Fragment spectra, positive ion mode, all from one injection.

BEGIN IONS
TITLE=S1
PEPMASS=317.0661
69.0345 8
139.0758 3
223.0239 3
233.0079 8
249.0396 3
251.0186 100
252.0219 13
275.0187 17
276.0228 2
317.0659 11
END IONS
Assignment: Ranked ion formulas (unconfirmed): C16H13O7+ 0.78. If right, neutral C16H12O7, [M+H]+. Under C16H13O7+: fragment formulas: 275.0187 C13H7O7+, 251.0186 C11H7O7+, 69.0345 C4H5O+. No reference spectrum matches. Observed at 336 s.

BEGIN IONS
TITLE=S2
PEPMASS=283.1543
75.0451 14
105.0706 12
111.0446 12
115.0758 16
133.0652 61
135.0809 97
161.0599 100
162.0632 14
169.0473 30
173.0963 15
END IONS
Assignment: C15H23O5+; most likely C15H22O5 as [M+H]+. No structure assigned. Observed at 340 s.
Annotated peaks: m/z 173.0963 C12H13O+ (loss of C3H10O4); m/z 135.0809 C9H11O+ (loss of C6H12O4); m/z 133.0652 C9H9O+ (loss of C6H14O4); m/z 115.0758 C6H11O2+ (loss of C9H12O3); m/z 111.0446 C6H7O2+ (loss of C9H16O3); m/z 105.0706 C8H9+ (loss of C7H14O5); m/z 75.0451 C3H7O2+

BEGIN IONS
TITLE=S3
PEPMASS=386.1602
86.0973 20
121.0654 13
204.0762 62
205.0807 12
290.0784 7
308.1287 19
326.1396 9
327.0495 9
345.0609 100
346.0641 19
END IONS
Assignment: Small ions: 121.0654 C8H9O+, 86.0973 C5H12N+. Commonly read as 86.0973 (leucine or isoleucine immonium), though other structures fit. No formula scored well. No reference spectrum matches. Observed at 336 s.

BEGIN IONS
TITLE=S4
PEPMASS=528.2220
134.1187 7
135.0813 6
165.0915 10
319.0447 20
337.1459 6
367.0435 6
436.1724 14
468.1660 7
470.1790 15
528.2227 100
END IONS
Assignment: Small ions: 135.0813 C9H11O+, 134.1187 C6H16NO2+. No formula scored well. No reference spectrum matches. Observed at 338 s.

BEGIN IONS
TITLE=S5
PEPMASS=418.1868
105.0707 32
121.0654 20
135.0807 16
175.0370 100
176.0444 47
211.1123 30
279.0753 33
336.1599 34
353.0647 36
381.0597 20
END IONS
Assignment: Small ions: 121.0654 C8H9O+, 105.0707 C8H9+. No formula scored well. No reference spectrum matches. Observed at 340 s.

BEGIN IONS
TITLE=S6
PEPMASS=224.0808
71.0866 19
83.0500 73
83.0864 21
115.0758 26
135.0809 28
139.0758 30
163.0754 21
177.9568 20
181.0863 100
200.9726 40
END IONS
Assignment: Small ions: 83.0500 C5H7O+, 71.0866 C5H11+. No formula scored well. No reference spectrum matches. Observed at 341 s.

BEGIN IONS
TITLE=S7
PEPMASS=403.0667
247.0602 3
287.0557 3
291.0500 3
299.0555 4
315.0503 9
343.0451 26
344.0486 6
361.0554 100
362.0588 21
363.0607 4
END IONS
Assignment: Ranked ion formulas (unconfirmed): C19H15O10+ 0.88. Under C19H15O10+: peaks explained: 361.0554 C17H13O9+, 343.0451 C17H11O8+, 315.0503 C16H11O7+. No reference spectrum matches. Observed at 340 s.

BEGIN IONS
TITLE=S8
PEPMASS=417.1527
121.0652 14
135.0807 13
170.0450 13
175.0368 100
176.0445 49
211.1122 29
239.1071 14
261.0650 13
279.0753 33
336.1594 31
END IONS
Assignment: Best ion formula, uncertain: C20H26NaO8+. A better scan would help confirm this. Observed at 339 s.
Annotated peaks: m/z 336.1594 C18H24O6+•; m/z 239.1071 C16H15O2+ (loss of C4H11NaO6); m/z 211.1122 C15H15O+; m/z 176.0445 C8H9NaO3+•; m/z 175.0368 C8H8NaO3+; m/z 135.0807 C9H11O+; m/z 121.0652 C8H9O+

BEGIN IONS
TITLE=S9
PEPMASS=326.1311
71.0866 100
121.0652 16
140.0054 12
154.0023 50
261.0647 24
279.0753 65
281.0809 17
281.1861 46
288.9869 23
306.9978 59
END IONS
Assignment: Small ions: 71.0866 C5H11+. No formula scored well. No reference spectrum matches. Observed at 340 s.

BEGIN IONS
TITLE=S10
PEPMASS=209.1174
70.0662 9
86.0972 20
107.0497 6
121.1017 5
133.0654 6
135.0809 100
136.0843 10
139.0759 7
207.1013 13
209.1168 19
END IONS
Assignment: Small ions: 121.1017 C9H13+, 107.0497 C7H7O+, 86.0972 C5H12N+, 70.0662 C4H8N+. Commonly read as 86.0972 (leucine or isoleucine immonium), though other structures fit. No formula scored well. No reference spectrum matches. Observed at 340 s.

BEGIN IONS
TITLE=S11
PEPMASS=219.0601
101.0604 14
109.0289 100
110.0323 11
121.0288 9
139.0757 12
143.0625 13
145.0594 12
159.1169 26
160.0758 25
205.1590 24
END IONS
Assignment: Mass differences fit C2H2O3 to 145.0594. Ranked ion formulas (unconfirmed): C7H11N2O6+ 0.32. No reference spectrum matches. Observed at 341 s.

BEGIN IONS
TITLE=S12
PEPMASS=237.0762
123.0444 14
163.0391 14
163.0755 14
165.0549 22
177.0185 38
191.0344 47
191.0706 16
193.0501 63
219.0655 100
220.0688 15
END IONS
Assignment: [M+H]+ of C12H12O5; a weak lead is Orthosporin, CC(O)Cc1cc2cc(O)cc(O)c2c(=O)o1 or something close to it. Observed at 337 s.
Candidates for C12H12O5 [M+H]+, with the chance of each: Orthosporin, CC(O)Cc1cc2cc(O)cc(O)c2c(=O)o1 (0.26); other (0.74)
Annotated peaks: m/z 219.0655 C12H11O4+ (loss of H2O); m/z 193.0501 C10H9O4+ (loss of C2H4O); m/z 191.0706 C11H11O3+ (loss of CH2O2); m/z 191.0344 C10H7O4+ (loss of C2H6O); m/z 177.0185 C9H5O4+ (loss of C3H8O); m/z 165.0549 C9H9O3+ (loss of C3H4O2); m/z 163.0755 C10H11O2+ (loss of C2H2O3); m/z 163.0391 C9H7O3+ (loss of C3H6O2); m/z 123.0444 C7H7O2+ (loss of C5H6O3)

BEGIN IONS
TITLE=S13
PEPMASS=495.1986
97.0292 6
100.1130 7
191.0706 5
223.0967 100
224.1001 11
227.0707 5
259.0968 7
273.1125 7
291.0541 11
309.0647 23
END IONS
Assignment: Small ions: 100.1130 C6H14N+, 97.0292 C5H5O2+. No formula scored well. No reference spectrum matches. Observed at 337 s.

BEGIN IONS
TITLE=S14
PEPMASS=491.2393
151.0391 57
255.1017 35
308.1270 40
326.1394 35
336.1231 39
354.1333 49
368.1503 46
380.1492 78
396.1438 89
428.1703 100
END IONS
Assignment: No formula scored well. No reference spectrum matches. Observed at 336 s.

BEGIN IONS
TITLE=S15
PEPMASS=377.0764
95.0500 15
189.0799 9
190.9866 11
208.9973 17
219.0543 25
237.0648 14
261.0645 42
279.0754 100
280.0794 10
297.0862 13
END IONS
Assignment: Ranked ion formulas (unconfirmed): C12H17N4O8S+ 0.56; C13H18N2O9P+ 0.11. If right, neutral C12H16N4O8S, [M+H]+. Under C12H17N4O8S+: peaks explained: 279.0754 C8H15N4O5S+, 237.0648 C6H13N4O4S+, 219.0543 C6H11N4O3S+, 189.0799 C6H13N4OS+, 95.0500 C6H7O+. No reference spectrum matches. Observed at 339 s.

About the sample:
Species: Fusarium fujikuroi
Mass spectrometer: Q Exactive
Study design: Fusarium fujikuroi was grown in high- or low-nitrogen ICI medium, with or without conditioned medium from Ralstonia solanacearum GMI1000 or its ralsolamycin-deficient ΔrmyA mutant. The study asks how the bacterial lipopeptide ralsolamycin changes fungal secondary metabolite production.
Medium: low-nitrogen ICI medium (6 mM NH4NO3)
Material: culture extract
Treatment: unconditioned medium control
Dataset: Fusarium
